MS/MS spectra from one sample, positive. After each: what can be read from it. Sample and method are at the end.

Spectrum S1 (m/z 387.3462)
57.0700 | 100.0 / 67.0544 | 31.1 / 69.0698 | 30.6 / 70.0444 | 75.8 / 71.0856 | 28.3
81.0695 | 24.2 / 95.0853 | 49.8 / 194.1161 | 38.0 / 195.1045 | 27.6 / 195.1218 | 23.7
Ion C23H47O4+, likely [M+H]+ of C23H46O4; structure open. (p = 0.75).
Peaks: m/z 95.0853 C7H11+; m/z 81.0695 C6H9+; m/z 71.0856 C5H11+; m/z 69.0698 C5H9+; m/z 67.0544 C5H7+; m/z 57.0700 C4H9+

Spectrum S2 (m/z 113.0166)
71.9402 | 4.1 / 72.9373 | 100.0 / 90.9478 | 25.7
Reads as inorganic or metal-containing ion. (p = 0.80).

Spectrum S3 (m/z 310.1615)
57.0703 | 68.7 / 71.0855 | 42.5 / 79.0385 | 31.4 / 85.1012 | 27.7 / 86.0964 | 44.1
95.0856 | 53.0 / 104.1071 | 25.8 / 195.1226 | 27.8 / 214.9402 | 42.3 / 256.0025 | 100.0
Low-mass fragments fit 104.1071 C5H14NO+, 95.0856 C7H11+, 86.0964 C5H12N+, 85.1012 C6H13+, 79.0385 C2H7O3+, 71.0855 C5H11+, 57.0703 C4H9+. Possible markers: 104.1071 (choline).

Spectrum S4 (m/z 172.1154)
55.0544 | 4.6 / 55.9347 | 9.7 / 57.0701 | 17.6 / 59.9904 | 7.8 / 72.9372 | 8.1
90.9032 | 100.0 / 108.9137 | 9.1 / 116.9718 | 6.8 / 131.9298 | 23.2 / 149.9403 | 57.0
Tentative composition C9H18NS+. This spectrum alone may not be enough to confirm it. Some main peaks are unassigned, so the spectrum may be mixed.

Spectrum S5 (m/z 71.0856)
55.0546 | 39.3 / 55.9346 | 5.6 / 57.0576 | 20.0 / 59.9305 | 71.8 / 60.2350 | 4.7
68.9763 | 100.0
Tentative composition C5H11+. Some main peaks are unassigned, so the spectrum may be mixed.

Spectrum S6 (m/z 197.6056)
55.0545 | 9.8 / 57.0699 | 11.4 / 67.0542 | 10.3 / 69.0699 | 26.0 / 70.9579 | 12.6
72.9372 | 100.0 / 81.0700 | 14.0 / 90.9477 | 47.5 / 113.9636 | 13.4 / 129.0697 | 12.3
Unassigned.

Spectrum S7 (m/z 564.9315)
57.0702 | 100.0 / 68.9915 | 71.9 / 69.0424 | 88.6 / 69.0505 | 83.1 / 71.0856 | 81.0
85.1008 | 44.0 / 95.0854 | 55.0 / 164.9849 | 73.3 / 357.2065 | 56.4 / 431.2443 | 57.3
Low-mass fragments fit 95.0854 C7H11+, 85.1008 C6H13+, 71.0856 C5H11+, 57.0702 C4H9+.

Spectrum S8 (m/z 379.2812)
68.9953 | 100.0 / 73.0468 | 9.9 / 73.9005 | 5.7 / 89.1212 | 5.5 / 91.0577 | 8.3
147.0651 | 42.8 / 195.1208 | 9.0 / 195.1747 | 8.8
Tentative composition C21H40NaO4+. (p = 0.62).
Peaks: m/z 195.1747 C13H23O+; m/z 147.0651 C6H11O4+; m/z 68.9953 CH2NaO2+

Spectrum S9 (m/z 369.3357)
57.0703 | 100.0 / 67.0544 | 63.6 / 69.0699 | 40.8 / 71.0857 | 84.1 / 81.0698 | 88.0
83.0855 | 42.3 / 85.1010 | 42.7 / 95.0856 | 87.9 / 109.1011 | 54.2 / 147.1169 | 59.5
Likely the lipid MG 20:0 (C23H46O4, [M+H-H2O]+). (p = 0.76).
Peaks: m/z 147.1169 C11H15+; m/z 109.1011 C8H13+; m/z 95.0856 C7H11+; m/z 85.1010 C6H13+; m/z 83.0855 C6H11+; m/z 81.0698 C6H9+; m/z 71.0857 C5H11+; m/z 69.0699 C5H9+; m/z 67.0544 C5H7+; m/z 57.0703 C4H9+

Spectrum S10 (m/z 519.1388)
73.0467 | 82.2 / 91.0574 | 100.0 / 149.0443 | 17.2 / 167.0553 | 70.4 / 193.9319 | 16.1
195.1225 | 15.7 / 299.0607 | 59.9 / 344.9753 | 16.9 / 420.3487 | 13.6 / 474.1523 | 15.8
Reads as siloxane background ion. (p = 0.95).

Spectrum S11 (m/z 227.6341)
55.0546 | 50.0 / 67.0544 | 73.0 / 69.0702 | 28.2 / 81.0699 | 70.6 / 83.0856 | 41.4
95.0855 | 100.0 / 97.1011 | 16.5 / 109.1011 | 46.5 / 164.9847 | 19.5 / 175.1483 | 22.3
Not annotated.

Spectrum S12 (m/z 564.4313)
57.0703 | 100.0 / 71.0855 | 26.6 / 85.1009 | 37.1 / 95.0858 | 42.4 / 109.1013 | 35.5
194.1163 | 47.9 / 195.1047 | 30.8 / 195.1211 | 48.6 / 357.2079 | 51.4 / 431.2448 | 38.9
Low-mass fragments fit 109.1013 C8H13+, 95.0858 C7H11+, 85.1009 C6H13+, 71.0855 C5H11+, 57.0703 C4H9+.

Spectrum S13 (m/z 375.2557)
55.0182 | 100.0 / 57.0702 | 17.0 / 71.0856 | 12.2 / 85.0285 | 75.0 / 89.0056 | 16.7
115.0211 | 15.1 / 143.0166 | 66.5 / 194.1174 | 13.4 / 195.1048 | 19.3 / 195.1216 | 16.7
Ion C20H39O4S+, likely [M+H]+ of C20H38O4S; structure open. Class: Carboxylic acids and derivatives. (p = 0.87).
Peaks: m/z 195.1048 C8H19O3S+; m/z 143.0166 C6H7O2S+; m/z 115.0211 C5H7OS+; m/z 89.0056 C3H5OS+; m/z 85.0285 C4H5O2+; m/z 71.0856 C5H11+; m/z 57.0702 C4H9+; m/z 55.0182 C3H3O+
Candidates for C20H38O4S [M+H]+, with the chance of each: 3-(3-oxo-3-tetradecoxypropyl)sulfanylpropanoic acid, CCCCCCCCCCCCCCOC(=O)CCSCCC(=O)O, p=0.39; not listed, p=0.61

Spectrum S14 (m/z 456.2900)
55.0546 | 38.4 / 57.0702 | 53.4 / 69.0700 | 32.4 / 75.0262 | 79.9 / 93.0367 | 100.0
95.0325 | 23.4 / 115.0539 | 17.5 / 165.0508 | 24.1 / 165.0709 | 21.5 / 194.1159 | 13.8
Low-mass fragments fit 115.0539 C9H7+, 69.0700 C5H9+, 57.0702 C4H9+, 55.0546 C4H7+.

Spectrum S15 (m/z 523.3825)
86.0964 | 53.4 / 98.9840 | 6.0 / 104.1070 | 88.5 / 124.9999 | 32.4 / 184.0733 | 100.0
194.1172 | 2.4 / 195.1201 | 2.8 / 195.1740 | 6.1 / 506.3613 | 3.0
Low-mass fragments fit 104.1070 C5H14NO+, 86.0964 C5H12N+. Possible markers: 104.1070 (choline). Ranked ion formulas (unconfirmed): C26H52N4NaO5+, score 0.08.

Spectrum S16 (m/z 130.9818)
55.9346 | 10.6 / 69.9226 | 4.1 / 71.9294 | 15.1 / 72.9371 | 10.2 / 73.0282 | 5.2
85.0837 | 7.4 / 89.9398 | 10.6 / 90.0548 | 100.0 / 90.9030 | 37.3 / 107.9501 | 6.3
Reads as inorganic or metal-containing ion. (p = 0.65).

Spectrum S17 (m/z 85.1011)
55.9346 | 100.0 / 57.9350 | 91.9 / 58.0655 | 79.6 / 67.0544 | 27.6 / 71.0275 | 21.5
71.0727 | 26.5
Tentative composition C6H13+. Some main peaks are unassigned, so the spectrum may be mixed.

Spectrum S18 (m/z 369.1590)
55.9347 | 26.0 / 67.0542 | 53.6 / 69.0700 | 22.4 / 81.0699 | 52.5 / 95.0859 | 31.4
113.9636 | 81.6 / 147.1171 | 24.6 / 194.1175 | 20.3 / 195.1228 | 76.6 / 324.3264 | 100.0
Low-mass fragments fit 147.1171 C11H15+, 95.0859 C7H11+, 81.0699 C6H9+, 69.0700 C5H9+, 67.0542 C5H7+.

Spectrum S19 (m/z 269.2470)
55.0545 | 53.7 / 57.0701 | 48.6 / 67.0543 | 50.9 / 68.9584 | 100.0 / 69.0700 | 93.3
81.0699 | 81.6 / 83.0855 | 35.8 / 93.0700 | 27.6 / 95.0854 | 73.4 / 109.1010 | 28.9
Ion formula C17H33O2+; adduct and structure open. (p = 1.00).
Peaks: m/z 109.1010 C8H13+; m/z 95.0854 C7H11+; m/z 93.0700 C7H9+; m/z 83.0855 C6H11+; m/z 81.0699 C6H9+; m/z 69.0700 C5H9+; m/z 67.0543 C5H7+; m/z 57.0701 C4H9+; m/z 55.0545 C4H7+

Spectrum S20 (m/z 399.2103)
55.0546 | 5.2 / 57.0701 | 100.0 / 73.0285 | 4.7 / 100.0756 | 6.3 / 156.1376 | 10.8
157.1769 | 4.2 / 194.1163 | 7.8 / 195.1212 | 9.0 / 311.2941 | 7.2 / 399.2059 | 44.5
Low-mass fragments fit 100.0756 C5H10NO+, 57.0701 C4H9+, 55.0546 C4H7+.

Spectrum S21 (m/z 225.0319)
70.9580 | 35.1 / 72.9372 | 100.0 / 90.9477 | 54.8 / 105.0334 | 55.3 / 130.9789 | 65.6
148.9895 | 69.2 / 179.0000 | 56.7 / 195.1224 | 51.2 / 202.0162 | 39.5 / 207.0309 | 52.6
No confident match or formula.

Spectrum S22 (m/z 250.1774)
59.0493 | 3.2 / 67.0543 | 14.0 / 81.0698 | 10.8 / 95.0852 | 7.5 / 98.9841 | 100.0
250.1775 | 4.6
Low-mass fragments fit 95.0852 C7H11+, 81.0698 C6H9+, 67.0543 C5H7+.

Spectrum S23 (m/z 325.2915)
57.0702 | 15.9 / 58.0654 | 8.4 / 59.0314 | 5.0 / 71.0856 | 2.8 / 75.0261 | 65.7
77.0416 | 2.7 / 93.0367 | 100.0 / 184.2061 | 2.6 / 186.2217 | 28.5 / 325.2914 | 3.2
Low-mass fragments fit 58.0654 C3H8N+, 57.0702 C4H9+.

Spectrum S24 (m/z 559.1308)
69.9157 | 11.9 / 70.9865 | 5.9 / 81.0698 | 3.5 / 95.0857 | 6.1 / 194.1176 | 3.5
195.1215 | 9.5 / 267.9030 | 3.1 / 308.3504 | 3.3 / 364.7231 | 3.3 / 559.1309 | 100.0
Low-mass fragments fit 95.0857 C7H11+, 81.0698 C6H9+.

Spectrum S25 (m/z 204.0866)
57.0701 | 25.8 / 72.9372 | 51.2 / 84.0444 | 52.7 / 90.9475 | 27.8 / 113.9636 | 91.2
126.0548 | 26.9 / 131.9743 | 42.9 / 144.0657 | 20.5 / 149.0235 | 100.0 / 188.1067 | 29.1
Ion formula C8H14NO5+; adduct and structure open. Some main peaks are unassigned, so the spectrum may be mixed.

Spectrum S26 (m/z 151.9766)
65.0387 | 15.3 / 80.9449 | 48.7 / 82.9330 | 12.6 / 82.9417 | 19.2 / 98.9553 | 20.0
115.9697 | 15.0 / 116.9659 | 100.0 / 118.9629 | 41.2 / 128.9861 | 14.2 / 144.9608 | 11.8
Reads as inorganic or metal-containing ion. (p = 0.65).

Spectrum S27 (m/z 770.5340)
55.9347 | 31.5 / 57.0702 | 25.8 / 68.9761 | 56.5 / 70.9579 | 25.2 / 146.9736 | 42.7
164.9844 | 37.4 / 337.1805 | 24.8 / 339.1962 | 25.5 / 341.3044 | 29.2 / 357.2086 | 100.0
Low-mass fragments fit 57.0702 C4H9+.

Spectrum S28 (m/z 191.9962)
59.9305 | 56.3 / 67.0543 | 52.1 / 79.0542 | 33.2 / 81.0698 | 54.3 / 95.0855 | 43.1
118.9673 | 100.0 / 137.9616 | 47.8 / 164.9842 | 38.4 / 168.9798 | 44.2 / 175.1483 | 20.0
Losses from the precursor: HCN to 164.9842.

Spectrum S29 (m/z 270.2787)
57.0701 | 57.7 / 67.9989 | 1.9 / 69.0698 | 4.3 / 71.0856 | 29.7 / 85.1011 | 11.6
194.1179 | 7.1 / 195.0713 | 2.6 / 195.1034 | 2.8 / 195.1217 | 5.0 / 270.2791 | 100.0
Tentative composition C17H36NO+. This spectrum alone may not be enough to confirm it. (p = 0.73).
Peaks: m/z 270.2791 C17H36NO+ precursor; m/z 85.1011 C6H13+; m/z 71.0856 C5H11+; m/z 69.0698 C5H9+; m/z 57.0701 C4H9+

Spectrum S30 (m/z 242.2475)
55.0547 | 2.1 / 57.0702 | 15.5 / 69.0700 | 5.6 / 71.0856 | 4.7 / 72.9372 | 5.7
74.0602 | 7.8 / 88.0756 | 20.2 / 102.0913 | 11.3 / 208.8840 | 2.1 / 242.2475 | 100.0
[M+H]+ of C15H31NO; a weak lead is Pentadecanamide, CCCCCCCCCCCCCCC(N)=O or something close to it. Class: Fatty Acyls. (p = 0.52).
Peaks: m/z 242.2475 C15H32NO+ precursor; m/z 102.0913 C5H12NO+; m/z 88.0756 C4H10NO+; m/z 74.0602 C3H8NO+; m/z 71.0856 C5H11+; m/z 69.0700 C5H9+; m/z 57.0702 C4H9+; m/z 55.0547 C4H7+
Candidates for C15H31NO [M+H]+, with the chance of each: Pentadecanamide, CCCCCCCCCCCCCCC(N)=O, p=0.29; not listed, p=0.71

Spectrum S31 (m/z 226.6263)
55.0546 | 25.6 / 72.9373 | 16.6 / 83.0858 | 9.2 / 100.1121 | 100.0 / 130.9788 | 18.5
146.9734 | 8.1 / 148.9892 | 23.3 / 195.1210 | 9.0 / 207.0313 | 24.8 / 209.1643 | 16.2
Unassigned.

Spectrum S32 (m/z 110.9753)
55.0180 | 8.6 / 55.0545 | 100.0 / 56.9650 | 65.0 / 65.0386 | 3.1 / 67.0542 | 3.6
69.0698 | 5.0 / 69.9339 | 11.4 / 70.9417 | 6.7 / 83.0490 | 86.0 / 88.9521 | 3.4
Reads as calcium adduct ion (CaC3H3O2+). (p = 0.67).

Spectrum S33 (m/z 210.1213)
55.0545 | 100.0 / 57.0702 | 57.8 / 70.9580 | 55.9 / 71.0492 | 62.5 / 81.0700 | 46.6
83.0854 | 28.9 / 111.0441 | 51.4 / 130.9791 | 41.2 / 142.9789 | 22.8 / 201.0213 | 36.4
Low-mass fragments fit 83.0854 C6H11+, 81.0700 C6H9+, 71.0492 C4H7O+, 57.0702 C4H9+, 55.0545 C4H7+.

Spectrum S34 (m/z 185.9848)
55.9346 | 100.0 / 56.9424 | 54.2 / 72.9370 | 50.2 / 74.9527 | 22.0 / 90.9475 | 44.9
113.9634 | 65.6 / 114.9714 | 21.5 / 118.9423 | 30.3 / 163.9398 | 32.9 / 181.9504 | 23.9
Reads as inorganic or metal-containing ion. (p = 0.80).
